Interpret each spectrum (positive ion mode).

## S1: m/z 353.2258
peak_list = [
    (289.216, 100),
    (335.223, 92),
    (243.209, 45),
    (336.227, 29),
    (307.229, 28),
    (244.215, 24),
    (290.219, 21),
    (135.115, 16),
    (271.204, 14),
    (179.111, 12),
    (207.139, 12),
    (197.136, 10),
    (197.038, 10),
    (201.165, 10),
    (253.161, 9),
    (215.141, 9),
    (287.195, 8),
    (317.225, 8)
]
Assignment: Best ion formula, uncertain: C20H31O5+. The selected precursor is its M+2 isotope peak. (p = 0.60). Retention time: 4.5 min.

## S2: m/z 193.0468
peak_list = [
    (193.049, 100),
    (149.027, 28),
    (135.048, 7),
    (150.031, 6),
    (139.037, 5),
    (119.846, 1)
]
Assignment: Best ion formula, uncertain: C8H10NaO4+. Retention time: 4.1 min.

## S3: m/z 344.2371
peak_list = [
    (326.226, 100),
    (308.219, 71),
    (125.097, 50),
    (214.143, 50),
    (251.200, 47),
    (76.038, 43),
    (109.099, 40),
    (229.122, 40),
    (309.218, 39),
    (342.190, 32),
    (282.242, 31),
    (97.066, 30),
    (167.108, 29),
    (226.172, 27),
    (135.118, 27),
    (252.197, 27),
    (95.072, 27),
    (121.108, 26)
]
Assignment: Precursor loses H2O to 326.226. Low-mass fragments fit 135.118 C10H15+, 97.066 C6H9O+, 76.038 C2H6NO2+. Retention time: 4.1 min.

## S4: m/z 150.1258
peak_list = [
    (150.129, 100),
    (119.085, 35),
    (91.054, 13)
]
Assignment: The ion is C10H16N+. Likely class: Benzene and substituted derivatives. (p = 0.92). Retention time: 3.8 min.
Peaks:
91.054 C7H7+ loss of C3H9N
119.085 C9H11+ loss of CH5N
150.129 C10H16N+ precursor

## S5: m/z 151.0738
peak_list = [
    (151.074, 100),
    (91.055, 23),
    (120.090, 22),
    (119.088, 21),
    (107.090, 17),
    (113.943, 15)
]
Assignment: Best ion formula, uncertain: C9H11O2+. Retention time: 4.0 min.

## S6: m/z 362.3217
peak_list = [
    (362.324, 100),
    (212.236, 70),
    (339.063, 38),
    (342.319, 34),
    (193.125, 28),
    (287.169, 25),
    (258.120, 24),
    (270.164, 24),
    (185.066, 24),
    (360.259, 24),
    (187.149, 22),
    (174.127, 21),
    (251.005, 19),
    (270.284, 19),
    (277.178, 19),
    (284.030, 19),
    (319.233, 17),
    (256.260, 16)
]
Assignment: Best ion formula, uncertain: C20H44NO4+. This scan alone may not settle the call. Much of the strong signal is not assigned to this ion. Retention time: 4.9 min.

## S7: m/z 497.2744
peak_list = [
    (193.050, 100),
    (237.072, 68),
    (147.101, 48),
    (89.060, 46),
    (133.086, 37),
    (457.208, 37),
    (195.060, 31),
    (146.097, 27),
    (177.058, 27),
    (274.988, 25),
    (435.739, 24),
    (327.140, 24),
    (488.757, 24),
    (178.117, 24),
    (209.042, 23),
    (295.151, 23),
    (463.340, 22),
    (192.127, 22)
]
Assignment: Low-mass fragments fit 89.060 C4H9O2+. Retention time: 3.9 min.

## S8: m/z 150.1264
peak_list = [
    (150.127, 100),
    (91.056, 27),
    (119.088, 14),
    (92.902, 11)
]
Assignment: Best ion formula, uncertain: C10H16N+. Retention time: 4.5 min.

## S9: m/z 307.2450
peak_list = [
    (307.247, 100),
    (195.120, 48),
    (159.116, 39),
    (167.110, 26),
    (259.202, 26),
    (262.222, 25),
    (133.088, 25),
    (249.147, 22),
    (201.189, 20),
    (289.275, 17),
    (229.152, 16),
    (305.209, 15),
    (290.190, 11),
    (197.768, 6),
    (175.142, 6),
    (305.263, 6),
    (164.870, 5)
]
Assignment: Best ion formula, uncertain: C16H35O5+. This scan alone may not settle the call. Much of the strong signal is not assigned to this ion. Retention time: 5.2 min.

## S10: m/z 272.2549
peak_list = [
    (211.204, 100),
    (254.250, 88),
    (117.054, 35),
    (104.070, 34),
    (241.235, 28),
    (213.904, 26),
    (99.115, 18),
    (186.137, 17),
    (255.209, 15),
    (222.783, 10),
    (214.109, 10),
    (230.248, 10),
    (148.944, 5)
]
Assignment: Best ion formula, uncertain: C16H34NO2+. This scan alone may not settle the call. (p = 0.84). Retention time: 4.9 min.
Peaks:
99.115 C7H15+
104.070 C4H10NO2+
211.204 C14H27O+ loss of C2H7NO
230.248 C14H32NO+ loss of C2H2O
254.250 C16H32NO+ loss of H2O
Ranked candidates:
Dodecyl methacrylate, C=C(C)C(=O)OCCCCCCCCCCCC as [M+NH4]+: 13%
2-(Dodecyldimethylammonio)acetate, CCCCCCCCCCCC[N+](C)(C)CC(=O)[O-] as [M+H]+: 3%
something else: 84%

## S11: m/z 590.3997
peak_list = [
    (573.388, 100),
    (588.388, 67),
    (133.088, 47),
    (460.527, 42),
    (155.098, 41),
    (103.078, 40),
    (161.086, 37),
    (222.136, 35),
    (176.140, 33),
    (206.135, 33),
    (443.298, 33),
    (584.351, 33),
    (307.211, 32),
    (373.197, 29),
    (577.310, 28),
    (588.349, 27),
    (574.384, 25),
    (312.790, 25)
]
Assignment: Unassigned. Retention time: 3.7 min.

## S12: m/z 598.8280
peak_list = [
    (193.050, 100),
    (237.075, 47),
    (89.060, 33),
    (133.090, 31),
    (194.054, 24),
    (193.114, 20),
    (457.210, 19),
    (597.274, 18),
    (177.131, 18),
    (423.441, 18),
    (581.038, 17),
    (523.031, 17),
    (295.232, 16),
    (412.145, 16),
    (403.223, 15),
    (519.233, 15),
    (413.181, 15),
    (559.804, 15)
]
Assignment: Low-mass fragments fit 89.060 C4H9O2+. Retention time: 4.0 min.

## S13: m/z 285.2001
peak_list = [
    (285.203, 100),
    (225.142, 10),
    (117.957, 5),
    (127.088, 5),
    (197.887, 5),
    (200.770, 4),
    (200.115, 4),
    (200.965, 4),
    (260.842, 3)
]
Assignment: The ion is C14H30NaO4+. Another ion of the same compound would help confirm this. Retention time: 5.1 min.

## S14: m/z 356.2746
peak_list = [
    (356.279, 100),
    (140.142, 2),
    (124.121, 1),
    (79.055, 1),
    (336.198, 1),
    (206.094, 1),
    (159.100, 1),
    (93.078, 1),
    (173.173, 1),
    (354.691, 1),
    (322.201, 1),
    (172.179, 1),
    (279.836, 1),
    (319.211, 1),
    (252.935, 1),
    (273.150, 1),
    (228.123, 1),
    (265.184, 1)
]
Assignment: Best ion formula, uncertain: C20H38NO4+. This scan alone may not settle the call. Retention time: 4.2 min.

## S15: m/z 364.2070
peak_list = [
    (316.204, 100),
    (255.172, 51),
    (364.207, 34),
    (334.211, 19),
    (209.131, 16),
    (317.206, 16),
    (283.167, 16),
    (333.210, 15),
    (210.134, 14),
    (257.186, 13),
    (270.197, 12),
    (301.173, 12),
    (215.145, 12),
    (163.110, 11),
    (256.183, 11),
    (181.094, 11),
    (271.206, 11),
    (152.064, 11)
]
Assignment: Best ion formula, uncertain: C20H30NO5+. This scan alone may not settle the call. Retention time: 4.1 min.

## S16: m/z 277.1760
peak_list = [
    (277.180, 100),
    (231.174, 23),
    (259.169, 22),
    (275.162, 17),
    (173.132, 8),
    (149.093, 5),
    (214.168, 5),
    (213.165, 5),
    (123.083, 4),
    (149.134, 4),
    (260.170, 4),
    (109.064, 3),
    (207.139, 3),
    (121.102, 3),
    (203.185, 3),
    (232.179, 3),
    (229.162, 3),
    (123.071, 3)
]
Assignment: C17H25O3+; most likely C17H24O3 as [M+H]+. No structure assigned. This scan alone may not settle the call. (p = 0.75). Retention time: 4.3 min.
Peaks:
109.064 C7H9O+
121.102 C9H13+
173.132 C13H17+
207.139 C13H19O2+ loss of C4H6O
213.165 C16H21+ loss of CH2O2 + H2O
231.174 C16H23O+ loss of CH2O2
259.169 C17H23O2+ loss of H2O
277.180 C17H25O3+ precursor
Ranked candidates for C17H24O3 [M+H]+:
13-Keto-8(14)-Podocarpen-18-oic acid, CC1(C(=O)O)CCCC2(C)C3CCC(=O)C=C3CCC12: 14%
something else: 86%

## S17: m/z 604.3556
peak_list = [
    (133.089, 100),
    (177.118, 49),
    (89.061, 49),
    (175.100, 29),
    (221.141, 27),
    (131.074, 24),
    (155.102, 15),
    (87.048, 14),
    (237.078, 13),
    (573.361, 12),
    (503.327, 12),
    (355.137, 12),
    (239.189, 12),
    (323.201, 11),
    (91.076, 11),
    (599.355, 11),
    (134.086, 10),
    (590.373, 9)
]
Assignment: Low-mass fragments fit 91.076 C4H11O2+, 89.061 C4H9O2+. Retention time: 3.6 min.

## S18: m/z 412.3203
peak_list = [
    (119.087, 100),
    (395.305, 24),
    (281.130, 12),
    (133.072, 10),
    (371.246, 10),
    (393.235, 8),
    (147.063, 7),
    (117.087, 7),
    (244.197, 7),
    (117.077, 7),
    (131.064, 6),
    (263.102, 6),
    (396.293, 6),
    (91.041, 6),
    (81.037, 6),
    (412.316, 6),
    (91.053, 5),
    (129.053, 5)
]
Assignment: Best ion formula, uncertain: C27H42NO2+. (p = 0.77). Retention time: 5.2 min.
Peaks:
91.053 C7H7+
119.087 C9H11+
396.293 C26H38NO2+ loss of CH4
412.316 C27H42NO2+ precursor

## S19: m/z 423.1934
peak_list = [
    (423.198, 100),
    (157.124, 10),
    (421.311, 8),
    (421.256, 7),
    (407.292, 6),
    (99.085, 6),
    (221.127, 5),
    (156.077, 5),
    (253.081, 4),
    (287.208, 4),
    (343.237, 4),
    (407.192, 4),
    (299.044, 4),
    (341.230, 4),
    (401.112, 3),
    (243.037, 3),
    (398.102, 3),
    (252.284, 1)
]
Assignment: Best ion formula, uncertain: C20H32NaO8+. Another ion of the same compound would help confirm this. Retention time: 5.1 min.

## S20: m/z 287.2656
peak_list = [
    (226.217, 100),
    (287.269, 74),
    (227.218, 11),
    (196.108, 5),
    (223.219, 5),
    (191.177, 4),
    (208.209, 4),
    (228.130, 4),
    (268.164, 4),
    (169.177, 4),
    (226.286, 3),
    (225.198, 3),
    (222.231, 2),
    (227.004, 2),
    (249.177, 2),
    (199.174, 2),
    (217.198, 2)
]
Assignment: Best ion formula, uncertain: C16H35N2O2+. This scan alone may not settle the call. (p = 0.66). Retention time: 4.4 min.
Peaks:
191.177 C9H23N2O2+ loss of C7H12
223.219 C14H27N2+ loss of C2H8O2
226.217 C14H28NO+ loss of C2H7NO
287.269 C16H35N2O2+ precursor

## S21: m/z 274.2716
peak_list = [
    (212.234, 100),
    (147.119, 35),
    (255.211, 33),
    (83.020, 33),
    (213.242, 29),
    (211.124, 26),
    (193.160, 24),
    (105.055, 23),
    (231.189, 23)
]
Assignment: Best ion formula, uncertain: C16H36NO2+. This scan alone may not settle the call. Retention time: 4.7 min.

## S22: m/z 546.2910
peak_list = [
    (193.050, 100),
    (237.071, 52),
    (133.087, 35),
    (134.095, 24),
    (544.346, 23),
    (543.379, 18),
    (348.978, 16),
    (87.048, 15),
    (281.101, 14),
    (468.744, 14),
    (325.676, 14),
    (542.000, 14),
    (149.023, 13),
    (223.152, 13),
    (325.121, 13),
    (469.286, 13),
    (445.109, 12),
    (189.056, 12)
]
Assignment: Candidate ion formulas, none certain: C26H44NO11+ 0.15. Retention time: 4.0 min.

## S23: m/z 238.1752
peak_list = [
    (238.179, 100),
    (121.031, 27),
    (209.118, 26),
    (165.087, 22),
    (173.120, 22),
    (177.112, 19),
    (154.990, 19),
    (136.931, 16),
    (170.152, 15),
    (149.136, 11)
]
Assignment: Best ion formula, uncertain: C12H25NNaO2+. Another ion of the same compound would help confirm this. Retention time: 4.6 min.

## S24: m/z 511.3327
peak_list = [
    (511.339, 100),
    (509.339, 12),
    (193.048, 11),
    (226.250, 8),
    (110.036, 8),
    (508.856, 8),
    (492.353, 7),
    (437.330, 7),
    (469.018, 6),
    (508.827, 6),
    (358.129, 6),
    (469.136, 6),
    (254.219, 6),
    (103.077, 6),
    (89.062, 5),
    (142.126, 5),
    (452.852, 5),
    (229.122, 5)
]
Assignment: Best ion formula, uncertain: C30H48NaO5+. Another ion of the same compound would help confirm this. Retention time: 5.0 min.

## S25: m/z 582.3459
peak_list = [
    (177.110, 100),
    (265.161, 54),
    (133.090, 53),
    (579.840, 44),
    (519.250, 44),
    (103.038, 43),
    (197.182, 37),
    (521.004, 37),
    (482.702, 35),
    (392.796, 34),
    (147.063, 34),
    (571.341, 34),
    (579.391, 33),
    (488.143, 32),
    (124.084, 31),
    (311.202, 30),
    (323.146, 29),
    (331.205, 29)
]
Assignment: Low-mass fragments fit 103.038 C4H7O3+. Retention time: 3.6 min.

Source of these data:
Organism: Homo sapiens
Instrument: maXis
Preparation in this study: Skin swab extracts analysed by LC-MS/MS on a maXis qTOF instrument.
Sample metadata: material: skin swab extract
Title: skin swabs
Accession: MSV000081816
